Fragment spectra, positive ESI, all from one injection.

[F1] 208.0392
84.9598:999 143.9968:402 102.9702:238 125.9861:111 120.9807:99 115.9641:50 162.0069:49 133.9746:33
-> Reads as calcium adduct ion (CaC7H10N3O2+). Observed at 5.4 min.

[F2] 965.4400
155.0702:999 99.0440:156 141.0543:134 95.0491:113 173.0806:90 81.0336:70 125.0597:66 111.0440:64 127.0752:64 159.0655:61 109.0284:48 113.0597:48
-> Low-mass fragments fit 155.0702 C8H11O3+, 127.0752 C7H11O2+, 125.0597 C7H9O2+, 111.0440 C6H7O2+, 99.0440 C5H7O2+, 95.0491 C6H7O+, 81.0336 C5H5O+. Observed at 5.4 min.

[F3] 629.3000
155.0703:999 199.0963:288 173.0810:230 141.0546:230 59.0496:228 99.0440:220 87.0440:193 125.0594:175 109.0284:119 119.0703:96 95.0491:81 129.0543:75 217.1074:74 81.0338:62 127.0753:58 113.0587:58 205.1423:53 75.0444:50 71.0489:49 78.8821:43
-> Ranked ion formulas (unconfirmed): C27H49O16+ 0.78. The first would be C27H48O16 as [M+H]+. If C27H49O16+: fragment formulas: 217.1074 C10H17O5+, 199.0963 C10H15O4+, 173.0810 C8H13O4+, 155.0703 C8H11O3+, 141.0546 C7H9O3+, 129.0543 C6H9O3+, 127.0753 C7H11O2+, 125.0594 C7H9O2+, 119.0703 C5H11O3+, 113.0587 C6H9O2+, 109.0284 C6H5O2+, 99.0440 C5H7O2+, 95.0491 C6H7O+, 87.0440 C4H7O2+, 81.0338 C5H5O+, 75.0444 C3H7O2+, 71.0489 C4H7O+, 59.0496 C3H7O+. Observed at 5.4 min.

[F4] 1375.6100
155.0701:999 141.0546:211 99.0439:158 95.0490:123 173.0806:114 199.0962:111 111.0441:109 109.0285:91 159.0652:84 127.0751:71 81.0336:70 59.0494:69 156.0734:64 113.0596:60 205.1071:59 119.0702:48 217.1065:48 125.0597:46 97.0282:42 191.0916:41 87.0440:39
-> Low-mass fragments fit 159.0652 C7H11O4+, 155.0701 C8H11O3+, 141.0546 C7H9O3+, 113.0596 C6H9O2+, 111.0441 C6H7O2+, 109.0285 C6H5O2+, 99.0439 C5H7O2+, 95.0490 C6H7O+, 81.0336 C5H5O+, 59.0494 C3H7O+. Observed at 5.4 min.

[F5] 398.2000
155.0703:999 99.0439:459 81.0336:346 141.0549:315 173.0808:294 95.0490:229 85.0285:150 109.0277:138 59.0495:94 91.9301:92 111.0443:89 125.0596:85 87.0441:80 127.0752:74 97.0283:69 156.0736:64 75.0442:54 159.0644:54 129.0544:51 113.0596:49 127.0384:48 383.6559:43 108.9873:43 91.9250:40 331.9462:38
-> Ion C16H32NO10+, likely [M+NH4]+ of C16H28O10; structure open. Observed at 5.4 min.
Assigned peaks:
  59.0495 C3H7O+
  75.0442 C3H7O2+
  81.0336 C5H5O+
  85.0285 C4H5O2+
  87.0441 C4H7O2+
  95.0490 C6H7O+
  97.0283 C5H5O2+
  99.0439 C5H7O2+
  109.0277 C6H5O2+
  111.0443 C6H7O2+
  113.0596 C6H9O2+
  125.0596 C7H9O2+
  127.0384 C6H7O3+
  127.0752 C7H11O2+
  129.0544 C6H9O3+
  141.0549 C7H9O3+
  155.0703 C8H11O3+
  159.0644 C7H11O4+
  173.0808 C8H13O4+

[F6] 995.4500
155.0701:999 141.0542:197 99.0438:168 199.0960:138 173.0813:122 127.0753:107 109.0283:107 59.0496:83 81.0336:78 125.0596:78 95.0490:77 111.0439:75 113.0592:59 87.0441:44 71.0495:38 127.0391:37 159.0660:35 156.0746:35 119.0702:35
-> Low-mass fragments fit 155.0701 C8H11O3+, 127.0753 C7H11O2+, 125.0596 C7H9O2+, 111.0439 C6H7O2+, 109.0283 C6H5O2+, 99.0438 C5H7O2+, 95.0490 C6H7O+, 81.0336 C5H5O+, 59.0496 C3H7O+. Observed at 5.4 min.

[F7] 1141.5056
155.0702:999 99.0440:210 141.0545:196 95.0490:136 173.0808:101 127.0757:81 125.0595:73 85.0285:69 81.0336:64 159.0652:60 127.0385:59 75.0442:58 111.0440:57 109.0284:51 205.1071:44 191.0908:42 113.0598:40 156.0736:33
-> Best ion formula, uncertain: C48H85O30+. This ion alone may not settle the call. Observed at 5.4 min.
Assigned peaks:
  75.0442 C3H7O2+
  81.0336 C5H5O+
  85.0285 C4H5O2+
  95.0490 C6H7O+
  99.0440 C5H7O2+
  109.0284 C6H5O2+
  111.0440 C6H7O2+
  113.0598 C6H9O2+
  125.0595 C7H9O2+
  127.0385 C6H7O3+
  127.0757 C7H11O2+
  141.0545 C7H9O3+
  155.0702 C8H11O3+
  159.0652 C7H11O4+
  173.0808 C8H13O4+
  191.0908 C8H15O5+
  205.1071 C9H17O5+

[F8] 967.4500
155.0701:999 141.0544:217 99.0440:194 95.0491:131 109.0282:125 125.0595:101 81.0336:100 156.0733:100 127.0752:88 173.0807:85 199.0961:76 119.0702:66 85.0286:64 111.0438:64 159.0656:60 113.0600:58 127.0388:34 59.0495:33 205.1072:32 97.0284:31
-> Low-mass fragments fit 155.0701 C8H11O3+, 141.0544 C7H9O3+, 127.0752 C7H11O2+, 125.0595 C7H9O2+, 119.0702 C5H11O3+, 113.0600 C6H9O2+, 111.0438 C6H7O2+, 109.0282 C6H5O2+, 99.0440 C5H7O2+, 95.0491 C6H7O+, 85.0286 C4H5O2+, 81.0336 C5H5O+. Observed at 5.4 min.

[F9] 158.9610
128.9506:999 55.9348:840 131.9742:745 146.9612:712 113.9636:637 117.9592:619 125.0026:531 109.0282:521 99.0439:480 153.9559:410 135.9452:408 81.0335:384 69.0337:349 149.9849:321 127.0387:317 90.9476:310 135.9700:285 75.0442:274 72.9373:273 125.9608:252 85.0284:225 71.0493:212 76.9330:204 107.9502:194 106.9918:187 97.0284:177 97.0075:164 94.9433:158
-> Likely inorganic or metal-containing ion. Observed at 5.4 min.

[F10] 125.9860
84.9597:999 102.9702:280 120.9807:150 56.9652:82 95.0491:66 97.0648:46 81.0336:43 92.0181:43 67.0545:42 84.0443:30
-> Reads as calcium adduct ion (CaC3H4NO2+). Observed at 5.4 min.

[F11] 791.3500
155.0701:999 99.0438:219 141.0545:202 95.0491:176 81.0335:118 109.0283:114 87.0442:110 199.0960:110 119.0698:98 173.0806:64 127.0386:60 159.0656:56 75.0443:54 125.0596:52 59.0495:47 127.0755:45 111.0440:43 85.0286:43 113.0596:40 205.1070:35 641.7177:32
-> Low-mass fragments fit 155.0701 C8H11O3+, 141.0545 C7H9O3+, 125.0596 C7H9O2+, 119.0698 C5H11O3+, 109.0283 C6H5O2+, 95.0491 C6H7O+, 87.0442 C4H7O2+, 81.0335 C5H5O+, 75.0443 C3H7O2+. Observed at 5.4 min.

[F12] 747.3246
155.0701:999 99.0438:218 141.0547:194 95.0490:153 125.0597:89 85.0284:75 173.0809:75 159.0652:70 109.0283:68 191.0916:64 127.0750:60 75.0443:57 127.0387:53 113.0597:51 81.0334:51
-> Ranked ion formulas (unconfirmed): C35H55O15S+ 0.30; C38H51O15+ 0.14. Low-mass fragments fit 155.0701 C8H11O3+, 141.0547 C7H9O3+, 127.0387 C6H7O3+, 125.0597 C7H9O2+, 113.0597 C6H9O2+, 109.0283 C6H5O2+, 99.0438 C5H7O2+, 95.0490 C6H7O+, 85.0284 C4H5O2+, 81.0334 C5H5O+, 75.0443 C3H7O2+. Observed at 5.5 min.

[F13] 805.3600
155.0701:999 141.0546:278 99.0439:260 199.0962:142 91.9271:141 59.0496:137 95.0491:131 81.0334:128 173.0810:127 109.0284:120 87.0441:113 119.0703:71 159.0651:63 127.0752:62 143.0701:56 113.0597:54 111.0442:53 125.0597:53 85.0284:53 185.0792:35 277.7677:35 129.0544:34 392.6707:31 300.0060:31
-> Low-mass fragments fit 155.0701 C8H11O3+, 143.0701 C7H11O3+, 141.0546 C7H9O3+, 127.0752 C7H11O2+, 125.0597 C7H9O2+, 119.0703 C5H11O3+, 113.0597 C6H9O2+, 111.0442 C6H7O2+, 109.0284 C6H5O2+, 99.0439 C5H7O2+, 95.0491 C6H7O+, 87.0441 C4H7O2+, 85.0284 C4H5O2+, 81.0334 C5H5O+, 59.0496 C3H7O+. Observed at 5.5 min.

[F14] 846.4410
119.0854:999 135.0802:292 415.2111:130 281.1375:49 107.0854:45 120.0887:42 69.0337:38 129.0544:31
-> Low-mass fragments fit 135.0802 C9H11O+, 119.0854 C9H11+. Observed at 5.5 min.

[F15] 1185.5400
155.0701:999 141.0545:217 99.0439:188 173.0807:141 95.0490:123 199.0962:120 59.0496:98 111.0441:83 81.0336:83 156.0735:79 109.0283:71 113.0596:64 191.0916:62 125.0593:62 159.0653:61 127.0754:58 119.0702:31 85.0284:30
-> Low-mass fragments fit 155.0701 C8H11O3+, 141.0545 C7H9O3+, 127.0754 C7H11O2+, 113.0596 C6H9O2+, 111.0441 C6H7O2+, 109.0283 C6H5O2+, 99.0439 C5H7O2+, 95.0490 C6H7O+, 81.0336 C5H5O+, 59.0496 C3H7O+. Observed at 5.5 min.

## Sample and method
Organism or sample type: Homo sapiens
Mass spectrometer: Q Exactive
Preparation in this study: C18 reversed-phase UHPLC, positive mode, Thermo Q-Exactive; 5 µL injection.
This injection: time: 19:00; method: C18 reversed-phase, positive mode, Q Exactive
Dataset: SEED - - part 1 Jan 2018
Tags: SEED, Human
